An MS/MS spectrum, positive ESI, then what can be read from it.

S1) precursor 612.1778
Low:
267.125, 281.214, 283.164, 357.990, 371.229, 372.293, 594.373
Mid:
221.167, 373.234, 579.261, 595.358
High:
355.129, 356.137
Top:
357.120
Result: Likely siloxane background ion. A better scan would help confirm this. Observed at 0.2 min.

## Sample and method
Sample origin: Homo sapiens
Instrument: LTQ Orbitrap Velos
Study design: Lipidomics of primary human lung fibroblasts infected with recombinant MERS coronavirus (icMERS-CoV) or mock-infected, sampled over a 0 to 48 h time course. The design aims to capture host lipid responses to infection.
Material: primary lung fibroblasts
Time: 36 h
Method: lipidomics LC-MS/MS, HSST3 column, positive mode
Treatment: mock infection (control)
Project: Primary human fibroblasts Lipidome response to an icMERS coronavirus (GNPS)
